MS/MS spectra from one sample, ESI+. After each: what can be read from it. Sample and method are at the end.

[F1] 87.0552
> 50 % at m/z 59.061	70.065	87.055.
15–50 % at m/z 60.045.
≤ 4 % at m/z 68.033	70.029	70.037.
Precursor loses HCN to 60.045, CO to 59.061. Small ions: 60.045 C2H6NO+, 59.061 C2H7N2+. tR 1.0 min.

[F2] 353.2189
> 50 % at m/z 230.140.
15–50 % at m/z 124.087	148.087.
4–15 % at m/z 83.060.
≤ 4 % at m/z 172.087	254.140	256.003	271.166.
Small ions: 148.087 C8H10N3+, 124.087 C6H10N3+. tR 1.0 min.

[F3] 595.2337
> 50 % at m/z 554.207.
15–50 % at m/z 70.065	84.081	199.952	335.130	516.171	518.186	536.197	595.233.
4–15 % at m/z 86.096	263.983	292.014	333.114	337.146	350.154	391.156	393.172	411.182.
Small ions: 86.096 C5H12N+, 84.081 C5H10N+, 70.065 C4H8N+. Possible markers: 84.081 (lysine or pipecolate immonium), 70.065 (proline immonium). tR 1.0 min.

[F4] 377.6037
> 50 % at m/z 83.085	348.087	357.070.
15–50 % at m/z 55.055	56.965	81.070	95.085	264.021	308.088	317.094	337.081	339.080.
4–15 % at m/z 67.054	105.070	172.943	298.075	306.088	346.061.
Small ions: 105.070 C8H9+, 95.085 C7H11+, 83.085 C6H11+, 81.070 C6H9+, 67.054 C5H7+, 55.055 C4H7+. tR 1.1 min.

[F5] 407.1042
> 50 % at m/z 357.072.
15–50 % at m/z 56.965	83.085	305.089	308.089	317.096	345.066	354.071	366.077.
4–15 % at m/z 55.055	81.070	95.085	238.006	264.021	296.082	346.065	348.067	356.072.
Small ions: 95.085 C7H11+, 83.085 C6H11+, 81.070 C6H9+, 55.055 C4H7+. tR 1.1 min.

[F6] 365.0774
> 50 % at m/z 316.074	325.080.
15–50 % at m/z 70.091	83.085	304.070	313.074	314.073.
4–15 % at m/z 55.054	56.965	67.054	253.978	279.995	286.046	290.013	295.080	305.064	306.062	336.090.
Small ions: 83.085 C6H11+, 67.054 C5H7+, 55.054 C4H7+. tR 1.1 min.

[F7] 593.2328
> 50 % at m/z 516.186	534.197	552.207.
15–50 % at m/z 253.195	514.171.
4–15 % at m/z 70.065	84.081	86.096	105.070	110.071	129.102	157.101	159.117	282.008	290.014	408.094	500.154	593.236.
Ranked ion formulas (unconfirmed): C28H37N2O12+ 0.51. If C28H37N2O12+: assigned ions: 552.207 C26H34NO12+, 534.197 C26H32NO11+, 516.186 C26H30NO10+, 514.171 C26H28NO10+, 500.154 C25H26NO10+, 290.014 C9H8NO10+, 282.008 C7H8NO11+, 253.195 C19H25+, 159.117 C12H15+, 157.101 C12H13+, 129.102 C6H13N2O+, 105.070 C8H9+, 86.096 C5H12N+, 84.081 C5H10N+, 70.065 C4H8N+. tR 1.1 min.

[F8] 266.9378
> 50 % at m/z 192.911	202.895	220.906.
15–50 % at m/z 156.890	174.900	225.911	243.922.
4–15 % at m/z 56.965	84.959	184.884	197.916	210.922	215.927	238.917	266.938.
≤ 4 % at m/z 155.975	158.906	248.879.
Reads as inorganic or metal-containing ion. tR 1.1 min.

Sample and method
Acquired on: Q Exactive
Study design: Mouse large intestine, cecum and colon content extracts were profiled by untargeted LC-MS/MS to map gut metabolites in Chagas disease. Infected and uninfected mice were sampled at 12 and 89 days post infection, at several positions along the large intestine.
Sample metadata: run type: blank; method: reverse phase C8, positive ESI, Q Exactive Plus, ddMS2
Dataset: Mice GIMap Large-Intestine Positive
